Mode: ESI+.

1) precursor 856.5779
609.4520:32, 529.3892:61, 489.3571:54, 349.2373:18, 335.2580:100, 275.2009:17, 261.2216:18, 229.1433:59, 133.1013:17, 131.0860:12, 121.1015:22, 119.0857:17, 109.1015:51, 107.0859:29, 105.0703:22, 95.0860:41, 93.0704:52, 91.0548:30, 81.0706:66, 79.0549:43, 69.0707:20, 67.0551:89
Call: Small ions: 133.1013 C10H13+, 131.0860 C10H11+, 121.1015 C9H13+, 119.0857 C9H11+, 109.1015 C8H13+, 107.0859 C8H11+, 105.0703 C8H9+, 95.0860 C7H11+, 93.0704 C7H9+, 91.0548 C7H7+. Commonly read as 91.0548 (benzyl or tropylium), though other structures fit. No confident formula. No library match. Collision energy 27.5.

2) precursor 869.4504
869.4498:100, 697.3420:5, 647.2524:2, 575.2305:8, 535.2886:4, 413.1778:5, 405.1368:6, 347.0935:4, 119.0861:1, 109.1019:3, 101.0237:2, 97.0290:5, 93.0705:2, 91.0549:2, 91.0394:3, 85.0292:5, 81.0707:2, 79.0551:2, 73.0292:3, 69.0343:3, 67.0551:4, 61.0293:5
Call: Best ion formula, uncertain: C42H70NaO17+. Estimated probability 0.59. Collision energy 27.5.
Peaks: 61.0293: C2H5O2+; 67.0551: C5H7+; 69.0343: C4H5O+; 73.0292: C3H5O2+; 79.0551: C6H7+; 81.0707: C6H9+; 85.0292: C4H5O2+; 91.0394: C3H7O3+; 91.0549: C7H7+; 93.0705: C7H9+; 97.0290: C5H5O2+; 101.0237: C4H5O3+; 109.1019: C8H13+; 119.0861: C9H11+; 405.1368: C15H26NaO11+; 413.1778: C18H30NaO9+; 535.2886: C27H44NaO9+; 575.2305: C24H40NaO14+; 647.2524: C27H44NaO16+; 869.4498: precursor

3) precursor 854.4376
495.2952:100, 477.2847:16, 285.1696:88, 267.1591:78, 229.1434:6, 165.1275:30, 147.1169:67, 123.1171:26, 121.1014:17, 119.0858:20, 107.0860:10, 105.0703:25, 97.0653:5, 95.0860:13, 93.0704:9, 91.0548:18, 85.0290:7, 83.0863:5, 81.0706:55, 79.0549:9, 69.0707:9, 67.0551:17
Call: C39H68NO19+; most likely C39H64O19 as [M+NH4]+. No structure assigned. Estimated probability 0.78. Collision energy 27.5.
Peaks: 67.0551: C5H7+; 69.0707: C5H9+; 79.0549: C6H7+; 81.0706: C6H9+; 83.0863: C6H11+; 85.0290: C4H5O2+; 91.0548: C7H7+; 93.0704: C7H9+; 95.0860: C7H11+; 97.0653: C6H9O+; 105.0703: C8H9+; 107.0860: C8H11+; 119.0858: C9H11+; 121.1014: C9H13+; 123.1171: C9H15+; 147.1169: C11H15+; 165.1275: C11H17O+; 229.1434: C12H21O4+; 267.1591: C15H23O4+; 285.1696: C15H25O5+; 477.2847: C27H41O7+; 495.2952: C27H43O8+

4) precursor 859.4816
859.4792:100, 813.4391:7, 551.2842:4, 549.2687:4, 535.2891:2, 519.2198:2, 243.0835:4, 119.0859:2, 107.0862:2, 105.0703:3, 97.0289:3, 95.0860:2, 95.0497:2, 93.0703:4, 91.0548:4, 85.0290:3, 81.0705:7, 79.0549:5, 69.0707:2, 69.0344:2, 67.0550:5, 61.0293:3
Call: Losses from the precursor: C2H6O to 813.4391. Small ions: 119.0859 C9H11+, 105.0703 C8H9+, 97.0289 C5H5O2+, 95.0860 C7H11+, 95.0497 C6H7O+, 93.0703 C7H9+, 91.0548 C7H7+, 85.0290 C4H5O2+, 81.0705 C6H9+. Commonly read as 91.0548 (benzyl or tropylium), though other structures fit. No confident formula. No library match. Collision energy 27.5.

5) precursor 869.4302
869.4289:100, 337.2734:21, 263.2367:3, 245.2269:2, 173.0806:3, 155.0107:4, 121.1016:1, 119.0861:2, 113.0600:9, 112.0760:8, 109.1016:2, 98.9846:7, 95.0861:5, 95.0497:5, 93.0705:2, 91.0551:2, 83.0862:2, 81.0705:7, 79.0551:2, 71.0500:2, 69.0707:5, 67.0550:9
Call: Small ions: 121.1016 C9H13+, 119.0861 C9H11+, 113.0600 C6H9O2+, 112.0760 C6H10NO+, 109.1016 C8H13+, 95.0861 C7H11+, 95.0497 C6H7O+, 93.0705 C7H9+. No confident formula. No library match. Collision energy 27.5.

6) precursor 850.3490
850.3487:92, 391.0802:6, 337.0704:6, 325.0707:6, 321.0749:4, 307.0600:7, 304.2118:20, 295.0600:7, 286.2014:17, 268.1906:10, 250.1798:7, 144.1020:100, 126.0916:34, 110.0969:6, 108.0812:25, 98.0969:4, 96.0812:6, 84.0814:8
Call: Small ions: 144.1020 C7H14NO2+, 126.0916 C7H12NO+, 110.0969 C7H12N+, 108.0812 C7H10N+, 96.0812 C6H10N+, 84.0814 C5H10N+. No confident formula. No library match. Collision energy 27.5.

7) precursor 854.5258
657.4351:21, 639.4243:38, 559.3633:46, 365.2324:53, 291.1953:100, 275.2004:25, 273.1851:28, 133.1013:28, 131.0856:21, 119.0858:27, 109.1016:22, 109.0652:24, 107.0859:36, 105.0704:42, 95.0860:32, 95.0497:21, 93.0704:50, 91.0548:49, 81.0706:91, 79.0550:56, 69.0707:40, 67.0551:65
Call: Small ions: 133.1013 C10H13+, 131.0856 C10H11+, 119.0858 C9H11+, 109.1016 C8H13+, 109.0652 C7H9O+, 107.0859 C8H11+, 105.0704 C8H9+, 95.0860 C7H11+, 95.0497 C6H7O+, 93.0704 C7H9+, 91.0548 C7H7+. Commonly read as 91.0548 (benzyl or tropylium), though other structures fit. No confident formula. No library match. Collision energy 27.5.

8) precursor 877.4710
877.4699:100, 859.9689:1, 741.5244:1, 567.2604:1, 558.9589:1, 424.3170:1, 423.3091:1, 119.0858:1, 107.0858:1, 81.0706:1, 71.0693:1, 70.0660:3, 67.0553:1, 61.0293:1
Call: Small ions: 119.0858 C9H11+, 107.0858 C8H11+. No confident formula. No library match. Collision energy 27.5.

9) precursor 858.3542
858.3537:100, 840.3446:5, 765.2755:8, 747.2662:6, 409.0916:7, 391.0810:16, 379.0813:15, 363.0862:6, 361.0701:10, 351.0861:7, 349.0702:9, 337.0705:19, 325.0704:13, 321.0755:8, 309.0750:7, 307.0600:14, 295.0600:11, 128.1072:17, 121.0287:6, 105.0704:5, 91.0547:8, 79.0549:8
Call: Losses from the precursor: H2O to 840.3446. Small ions: 128.1072 C7H14NO+, 105.0704 C8H9+, 91.0547 C7H7+. Commonly read as 91.0547 (benzyl or tropylium), though other structures fit. No confident formula. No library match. Collision energy 27.5.

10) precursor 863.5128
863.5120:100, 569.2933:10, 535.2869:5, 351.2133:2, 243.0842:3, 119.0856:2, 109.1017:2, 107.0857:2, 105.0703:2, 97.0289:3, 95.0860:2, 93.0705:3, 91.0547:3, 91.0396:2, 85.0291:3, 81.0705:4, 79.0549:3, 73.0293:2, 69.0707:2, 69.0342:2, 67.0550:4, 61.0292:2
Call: Small ions: 119.0856 C9H11+, 109.1017 C8H13+, 107.0857 C8H11+, 105.0703 C8H9+, 97.0289 C5H5O2+, 95.0860 C7H11+, 93.0705 C7H9+, 91.0547 C7H7+, 91.0396 C3H7O3+, 81.0705 C6H9+, 79.0549 C6H7+. Commonly read as 91.0547 (benzyl or tropylium), though other structures fit. No confident formula. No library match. Collision energy 27.5.

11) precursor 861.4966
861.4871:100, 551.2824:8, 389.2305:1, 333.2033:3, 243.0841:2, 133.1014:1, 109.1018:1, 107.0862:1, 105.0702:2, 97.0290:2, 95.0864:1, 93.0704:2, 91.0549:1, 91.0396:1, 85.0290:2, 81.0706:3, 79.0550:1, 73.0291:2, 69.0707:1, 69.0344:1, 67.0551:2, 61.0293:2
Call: Small ions: 133.1014 C10H13+, 109.1018 C8H13+, 107.0862 C8H11+, 105.0702 C8H9+, 97.0290 C5H5O2+, 93.0704 C7H9+, 91.0549 C7H7+, 91.0396 C3H7O3+, 85.0290 C4H5O2+. Commonly read as 91.0549 (benzyl or tropylium), though other structures fit. No confident formula. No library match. Collision energy 27.5.

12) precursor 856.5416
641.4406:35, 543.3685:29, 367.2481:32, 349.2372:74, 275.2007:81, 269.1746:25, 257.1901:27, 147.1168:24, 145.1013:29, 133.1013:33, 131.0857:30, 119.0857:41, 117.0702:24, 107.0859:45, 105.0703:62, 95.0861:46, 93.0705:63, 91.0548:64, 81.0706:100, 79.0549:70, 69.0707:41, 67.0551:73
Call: Small ions: 147.1168 C11H15+, 145.1013 C11H13+, 133.1013 C10H13+, 131.0857 C10H11+, 119.0857 C9H11+, 117.0702 C9H9+, 107.0859 C8H11+, 105.0703 C8H9+, 95.0861 C7H11+, 93.0705 C7H9+, 91.0548 C7H7+. Commonly read as 91.0548 (benzyl or tropylium), though other structures fit. No confident formula. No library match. Collision energy 27.5.

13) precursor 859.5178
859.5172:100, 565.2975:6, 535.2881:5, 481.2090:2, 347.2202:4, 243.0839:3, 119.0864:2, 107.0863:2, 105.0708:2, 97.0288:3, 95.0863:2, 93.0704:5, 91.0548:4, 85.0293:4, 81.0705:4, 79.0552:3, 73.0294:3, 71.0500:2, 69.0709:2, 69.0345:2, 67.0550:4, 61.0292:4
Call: Small ions: 97.0288 C5H5O2+, 93.0704 C7H9+, 91.0548 C7H7+, 81.0705 C6H9+. Commonly read as 91.0548 (benzyl or tropylium), though other structures fit. No confident formula. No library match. Collision energy 27.5.

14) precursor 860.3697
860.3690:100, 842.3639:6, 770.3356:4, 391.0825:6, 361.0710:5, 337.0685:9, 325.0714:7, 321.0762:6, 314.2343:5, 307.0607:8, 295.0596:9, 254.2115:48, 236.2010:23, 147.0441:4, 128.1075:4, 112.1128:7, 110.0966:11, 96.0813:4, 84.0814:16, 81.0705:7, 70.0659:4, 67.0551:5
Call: Small ions: 128.1075 C7H14NO+, 110.0966 C7H12N+, 96.0813 C6H10N+, 84.0814 C5H10N+, 81.0705 C6H9+. Commonly read as 84.0814 (lysine or pipecolate immonium), though other structures fit. No confident formula. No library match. Collision energy 27.5.

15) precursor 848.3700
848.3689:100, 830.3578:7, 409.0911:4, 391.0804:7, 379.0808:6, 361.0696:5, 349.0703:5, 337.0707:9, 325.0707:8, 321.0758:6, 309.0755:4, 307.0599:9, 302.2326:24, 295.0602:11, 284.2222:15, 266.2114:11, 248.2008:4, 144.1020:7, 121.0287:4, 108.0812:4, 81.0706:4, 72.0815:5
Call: Small ions: 144.1020 C7H14NO2+, 108.0812 C7H10N+. No confident formula. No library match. Collision energy 27.5.

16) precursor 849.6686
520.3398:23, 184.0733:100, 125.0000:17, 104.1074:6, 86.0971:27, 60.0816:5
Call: Small ions: 104.1074 C5H14NO+, 86.0971 C5H12N+. No confident formula. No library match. Collision energy 27.5.

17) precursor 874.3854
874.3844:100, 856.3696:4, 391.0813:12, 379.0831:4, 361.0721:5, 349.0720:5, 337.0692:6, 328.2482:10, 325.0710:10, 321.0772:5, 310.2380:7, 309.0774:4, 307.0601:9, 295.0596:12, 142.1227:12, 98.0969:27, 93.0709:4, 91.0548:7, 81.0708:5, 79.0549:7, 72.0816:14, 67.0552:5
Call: Small ions: 142.1227 C8H16NO+, 98.0969 C6H12N+, 91.0548 C7H7+, 79.0549 C6H7+. Commonly read as 91.0548 (benzyl or tropylium), though other structures fit. No confident formula. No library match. Collision energy 27.5.

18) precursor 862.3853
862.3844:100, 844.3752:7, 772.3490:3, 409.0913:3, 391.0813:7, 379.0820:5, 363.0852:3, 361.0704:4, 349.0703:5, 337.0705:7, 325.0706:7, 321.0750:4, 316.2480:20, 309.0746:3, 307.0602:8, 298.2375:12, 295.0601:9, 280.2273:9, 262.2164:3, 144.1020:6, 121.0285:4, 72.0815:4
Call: Losses from the precursor: H2O to 844.3752. Small ions: 144.1020 C7H14NO2+. No confident formula. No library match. Collision energy 27.5.

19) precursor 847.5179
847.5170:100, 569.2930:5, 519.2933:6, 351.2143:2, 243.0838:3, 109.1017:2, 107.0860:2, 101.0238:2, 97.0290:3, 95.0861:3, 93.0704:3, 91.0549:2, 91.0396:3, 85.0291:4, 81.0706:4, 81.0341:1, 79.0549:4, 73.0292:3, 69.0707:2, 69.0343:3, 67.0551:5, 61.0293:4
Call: C45H76NaO13+; most likely C45H76O13 as [M+Na]+. No structure assigned. Estimated probability 0.76. Collision energy 27.5.
Peaks: 61.0293: C2H5O2+; 67.0551: C5H7+; 69.0343: C4H5O+; 69.0707: C5H9+; 73.0292: C3H5O2+; 79.0549: C6H7+; 81.0341: C5H5O+; 81.0706: C6H9+; 85.0291: C4H5O2+; 91.0396: C3H7O3+; 91.0549: C7H7+; 93.0704: C7H9+; 95.0861: C7H11+; 97.0290: C5H5O2+; 101.0238: C4H5O3+; 107.0860: C8H11+; 109.1017: C8H13+; 243.0838: C9H16NaO6+; 351.2143: C18H32NaO5+; 519.2933: C27H44NaO8+; 569.2930: C27H46NaO11+; 847.5170: precursor

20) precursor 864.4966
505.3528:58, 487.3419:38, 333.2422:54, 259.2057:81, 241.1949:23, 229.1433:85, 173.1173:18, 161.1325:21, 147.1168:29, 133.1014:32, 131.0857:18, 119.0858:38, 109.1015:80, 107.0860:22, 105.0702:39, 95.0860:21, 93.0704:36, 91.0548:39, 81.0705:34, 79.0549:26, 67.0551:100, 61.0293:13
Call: Best ion formula, uncertain: C42H74NO17+. Estimated probability 0.57. Collision energy 27.5.
Peaks: 61.0293: C2H5O2+; 67.0551: C5H7+; 79.0549: C6H7+; 81.0705: C6H9+; 91.0548: C7H7+; 93.0704: C7H9+; 95.0860: C7H11+; 105.0702: C8H9+; 107.0860: C8H11+; 109.1015: C8H13+; 119.0858: C9H11+; 131.0857: C10H11+; 133.1014: C10H13+; 147.1168: C11H15+; 161.1325: C12H17+; 173.1173: C9H17O3+; 229.1433: C12H21O4+; 241.1949: C18H25+; 259.2057: C18H27O+; 333.2422: C21H33O3+; 487.3419: C30H47O5+; 505.3528: C30H49O6+

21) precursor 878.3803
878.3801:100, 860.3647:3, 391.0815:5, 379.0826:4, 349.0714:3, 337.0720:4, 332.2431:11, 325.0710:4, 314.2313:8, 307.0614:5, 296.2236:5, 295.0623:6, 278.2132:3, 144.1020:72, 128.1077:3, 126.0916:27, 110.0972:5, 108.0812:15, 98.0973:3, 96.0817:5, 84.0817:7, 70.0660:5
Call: Small ions: 144.1020 C7H14NO2+, 126.0916 C7H12NO+, 108.0812 C7H10N+. No confident formula. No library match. Collision energy 27.5.

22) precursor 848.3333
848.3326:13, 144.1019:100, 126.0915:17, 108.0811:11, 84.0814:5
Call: Small ions: 144.1019 C7H14NO2+, 126.0915 C7H12NO+, 108.0811 C7H10N+. No confident formula. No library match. Collision energy 27.5.

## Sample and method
Organism listed for the study: Pinellia ternata
Mass spectrometer: Q Exactive
Project: Reference metabolome of Pinellia ternata, several tissues, redundant spectra removed
